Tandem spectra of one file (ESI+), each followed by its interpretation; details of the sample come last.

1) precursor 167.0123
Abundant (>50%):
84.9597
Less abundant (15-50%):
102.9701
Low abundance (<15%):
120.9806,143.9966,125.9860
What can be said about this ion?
Likely inorganic or metal-containing ion. RT = 4.7 min

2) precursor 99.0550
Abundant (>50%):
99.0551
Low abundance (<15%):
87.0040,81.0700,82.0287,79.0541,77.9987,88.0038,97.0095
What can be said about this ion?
Ion C4H7N2O+, likely [M+H]+ of C4H6N2O; structure open. RT = 4.7 min

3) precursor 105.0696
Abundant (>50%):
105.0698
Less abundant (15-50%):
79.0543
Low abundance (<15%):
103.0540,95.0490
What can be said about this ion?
Composition C8H9+; not identified further. RT = 4.8 min

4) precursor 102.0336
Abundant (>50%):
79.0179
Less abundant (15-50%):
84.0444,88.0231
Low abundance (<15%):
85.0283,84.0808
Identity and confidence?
Unknown. RT = 4.8 min

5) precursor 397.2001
Abundant (>50%):
133.0646 [C9H9O+],119.0853 [C9H11+],379.3136
Less abundant (15-50%):
79.0544 [C6H7+],97.0648 [C6H9O+],151.0750 [C9H11O2+]
Low abundance (<15%):
107.0855 [C8H11+],81.0334
What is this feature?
Composition C24H29O5+; not identified further. This scan alone may not settle the call. RT = 4.8 min.
Ranked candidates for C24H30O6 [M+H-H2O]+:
Dimethyldibenzylidene sorbitol, Cc1ccc(C2OC3COC(c4ccc(C)c(C)c4)OC3C(C(O)CO)O2)cc1C, p=0.17
Cc1ccc(C)c(C2OC3COC(c4cc(C)ccc4C)OC3C(C(O)CO)O2)c1, p=0.06
other, p=0.77

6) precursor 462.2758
Abundant (>50%):
462.2763 [C28H41KNO2+ (precursor)]
Less abundant (15-50%):
91.0541 [C7H7+],370.2137 [C21H33KNO2+ (C7H8 lost)]
Low abundance (<15%):
371.2215 [C21H34KNO2+•],116.1068 [C6H14NO+],134.0963 [C9H12N+],135.1041,426.3022,90.0913
Which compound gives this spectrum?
Best ion formula, uncertain: C28H41KNO2+. Another ion of the same compound would help confirm this. RT = 4.8 min

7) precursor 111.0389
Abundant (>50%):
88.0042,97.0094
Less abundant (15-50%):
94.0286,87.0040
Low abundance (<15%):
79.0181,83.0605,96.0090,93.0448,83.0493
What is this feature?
No annotation. RT = 4.9 min

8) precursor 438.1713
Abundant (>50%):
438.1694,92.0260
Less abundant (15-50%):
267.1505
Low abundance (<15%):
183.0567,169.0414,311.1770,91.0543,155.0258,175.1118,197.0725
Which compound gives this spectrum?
Unassigned. RT = 4.9 min

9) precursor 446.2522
Abundant (>50%):
133.0645 [C9H9O+],410.3047
Less abundant (15-50%):
91.0541 [C7H7+],318.2420 [C20H32NO2+],281.1375 [C15H21O5+]
Low abundance (<15%):
116.1068,354.2455,340.2265 [C22H30NO2+],119.0853 [C9H11+],248.1638 [C15H22NO2+],262.1796 [C16H24NO2+],131.0702 [C6H11O3+],113.0595,135.1039,263.1274,151.0751,250.1791
Annotation?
Composition C25H36NO6+; not identified further. Class: Benzene and substituted derivatives. This scan alone may not settle the call. RT = 5.0 min

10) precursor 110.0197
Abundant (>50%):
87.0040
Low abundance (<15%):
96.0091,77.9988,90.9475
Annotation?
Reads as magnesium adduct ion (MgC2H4N3O+). RT = 5.0 min

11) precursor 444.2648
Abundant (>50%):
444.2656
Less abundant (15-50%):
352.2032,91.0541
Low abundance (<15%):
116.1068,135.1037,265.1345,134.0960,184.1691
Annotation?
Tentative formulas, best first: C27H39ClNO2+ (100% of fragment height). Small ions: 116.1068 C6H14NO+, 91.0541 C7H7+. Often a marker: 91.0541 (benzyl or tropylium); isomers are possible. RT = 5.0 min

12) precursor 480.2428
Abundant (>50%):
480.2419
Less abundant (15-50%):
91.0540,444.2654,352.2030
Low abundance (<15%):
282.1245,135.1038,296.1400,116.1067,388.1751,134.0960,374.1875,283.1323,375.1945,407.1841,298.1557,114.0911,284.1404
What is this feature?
Mass differences fit HCl to 444.2654. Small ions: 134.0960 C9H12N+, 116.1067 C6H14NO+, 91.0540 C7H7+. Often a marker: 91.0540 (benzyl or tropylium); isomers are possible. RT = 5.1 min

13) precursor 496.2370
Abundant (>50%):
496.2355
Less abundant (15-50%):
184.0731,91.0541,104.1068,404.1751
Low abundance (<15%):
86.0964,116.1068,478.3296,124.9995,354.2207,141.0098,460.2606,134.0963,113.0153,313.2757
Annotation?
Small ions: 116.1068 C6H14NO+, 104.1068 C5H14NO+, 91.0541 C7H7+, 86.0964 C5H12N+. Often a marker: 104.1068 (choline), 91.0541 (benzyl or tropylium); isomers are possible. RT = 5.1 min

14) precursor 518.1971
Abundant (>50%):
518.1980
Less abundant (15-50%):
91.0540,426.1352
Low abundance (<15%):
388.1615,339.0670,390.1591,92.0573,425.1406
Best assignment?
Tentative formulas, best first: C21H32N3O12+ (97% of fragment height). Top candidate: [M+H]+ of C21H31N3O12. If C21H32N3O12+: assigned ions: 426.1352 C14H24N3O12+, 390.1591 C13H28NO12+, 339.0670 C10H15N2O11+, 91.0540 C7H7+. RT = 5.1 min

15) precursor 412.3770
Abundant (>50%):
412.3777 [C25H50NO3+ (precursor)],312.2886 [C19H38NO2+],255.2312 [C16H31O2+],91.0541 [C7H7+]
Less abundant (15-50%):
320.2576
Low abundance (<15%):
102.0911 [C5H12NO+],272.2577 [C16H34NO2+],300.1949,85.0647 [C5H9O+],123.1166 [C9H15+],116.1070,371.1613,84.0808,81.0696,208.1324,356.3147
What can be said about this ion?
Ion C25H50NO3+, likely [M+H]+ of C25H49NO3; structure open. Class: Fatty Acyls. This scan alone may not settle the call. RT = 5.2 min.
Ranked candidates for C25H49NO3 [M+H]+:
CCCCCCCCCCCCCC(=O)OCCN1C(C)(C)CC(O)CC1(C)C (in silico), p=0.15
other, p=0.85

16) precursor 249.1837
Abundant (>50%):
249.1844 [C16H25O2+ (precursor)],193.1219 [C12H17O2+ (C4H8 lost)]
Low abundance (<15%):
133.0645 [C9H9O+],137.0594 [C8H9O2+]
What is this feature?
Tentatively 3',5'-Bis(tert-butyl)-4'-hydroxyacetophenone, CC(=O)c1cc(C(C)(C)C)c(O)c(C(C)(C)C)c1 (C16H24O2, [M+H]+). RT = 5.2 min.
Ranked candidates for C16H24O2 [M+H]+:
3',5'-Bis(tert-butyl)-4'-hydroxyacetophenone, CC(=O)c1cc(C(C)(C)C)c(O)c(C(C)(C)C)c1, p=0.59
2,5-bis(3-methylbutyl)cyclohexa-2,5-diene-1,4-dione, CC(C)CCC1=CC(=O)C(CCC(C)C)=CC1=O, p=0.05
1-(3,5-dibutyl-4-hydroxyphenyl)ethanone, CCCCc1cc(C(C)=O)cc(CCCC)c1O, p=0.03
other, p=0.33

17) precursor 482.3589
Abundant (>50%):
104.1068 [C5H14NO+]
Less abundant (15-50%):
482.3571 [C24H53NO6P+ (precursor)]
Low abundance (<15%):
184.0731 [C5H15NO4P+],86.0964 [C5H12N+],91.0541 [C7H7+],124.9997 [C2H6O4P+],446.2633,354.2008,444.2661,352.2032
Identity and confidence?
Probably LPC O-16:0, C24H52NO6P, as [M+H]+. RT = 5.2 min

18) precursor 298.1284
Abundant (>50%):
116.0527 [C5H10NS+]
Less abundant (15-50%):
88.0215 [C3H6NS+]
Low abundance (<15%):
298.1283 [C15H24NOS2+ (precursor)],148.0249 [C5H10NS2+]
What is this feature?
Best ion formula, uncertain: C15H24NOS2+. RT = 5.2 min

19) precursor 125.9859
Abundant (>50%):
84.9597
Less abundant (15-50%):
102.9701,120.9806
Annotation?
Reads as calcium adduct ion (CaC3H4NO2+). RT = 5.2 min

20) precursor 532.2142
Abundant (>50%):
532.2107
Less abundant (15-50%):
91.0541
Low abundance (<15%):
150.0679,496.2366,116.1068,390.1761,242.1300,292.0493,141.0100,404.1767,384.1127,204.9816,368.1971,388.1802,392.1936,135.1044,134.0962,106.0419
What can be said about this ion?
Small ions: 116.1068 C6H14NO+, 91.0541 C7H7+. Often a marker: 91.0541 (benzyl or tropylium); isomers are possible. RT = 5.2 min

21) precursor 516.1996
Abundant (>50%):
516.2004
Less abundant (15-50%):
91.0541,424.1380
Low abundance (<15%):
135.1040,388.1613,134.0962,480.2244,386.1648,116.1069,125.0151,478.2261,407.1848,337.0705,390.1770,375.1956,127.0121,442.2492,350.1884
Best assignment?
Mass differences fit HCl to 480.2244. Small ions: 134.0962 C9H12N+, 116.1069 C6H14NO+, 91.0541 C7H7+. Often a marker: 91.0541 (benzyl or tropylium); isomers are possible. RT = 5.2 min

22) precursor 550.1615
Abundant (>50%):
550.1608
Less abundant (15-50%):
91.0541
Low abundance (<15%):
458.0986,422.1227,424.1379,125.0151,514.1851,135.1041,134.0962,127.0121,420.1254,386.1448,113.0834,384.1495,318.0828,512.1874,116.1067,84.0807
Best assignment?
Mass differences fit HCl to 514.1851. Small ions: 134.0962 C9H12N+, 91.0541 C7H7+. Often a marker: 91.0541 (benzyl or tropylium); isomers are possible. RT = 5.2 min

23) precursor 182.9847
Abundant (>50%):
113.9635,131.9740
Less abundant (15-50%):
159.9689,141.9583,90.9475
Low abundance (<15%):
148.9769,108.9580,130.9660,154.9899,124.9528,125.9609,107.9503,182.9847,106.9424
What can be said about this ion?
Reads as iron adduct ion (FeC5H7N2O2+). RT = 5.2 min

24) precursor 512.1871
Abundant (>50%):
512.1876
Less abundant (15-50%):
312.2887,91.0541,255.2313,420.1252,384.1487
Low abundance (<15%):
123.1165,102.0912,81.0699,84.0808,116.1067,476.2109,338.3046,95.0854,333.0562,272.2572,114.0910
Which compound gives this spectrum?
Small ions: 123.1165 C9H15+, 116.1067 C6H14NO+, 102.0912 C5H12NO+, 91.0541 C7H7+, 84.0808 C5H10N+, 81.0699 C6H9+. Often a marker: 91.0541 (benzyl or tropylium); isomers are possible. RT = 5.2 min

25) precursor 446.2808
Abundant (>50%):
446.2812 [C27H41ClNO2+ (precursor)]
Less abundant (15-50%):
354.2191 [C20H33ClNO2+ (C7H8 lost)],91.0541 [C7H7+]
Low abundance (<15%):
267.1502 [C16H24ClO+],125.0150 [C7H6Cl+],320.2570,116.1068,334.1559
What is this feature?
Tentatively Strepthonium A, CC(C)(C)CC(C)(C)c1ccc(OCCOCC[N+](C)(C)Cc2ccccc2)c(Cl)c1 (C27H41ClNO2, [M]+). Class: Benzene and substituted derivatives. RT = 5.2 min.
Ranked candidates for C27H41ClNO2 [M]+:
Strepthonium A, CC(C)(C)CC(C)(C)c1ccc(OCCOCC[N+](C)(C)Cc2ccccc2)c(Cl)c1, p=0.65
other, p=0.35

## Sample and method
Organism: Homo sapiens
Acquired on: Q Exactive
Clinical group: no disease reported
Material: tooth powder
Extract: methanol-water (1:1)
Method: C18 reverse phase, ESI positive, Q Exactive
Data set: phase2 1000 teeth
Repository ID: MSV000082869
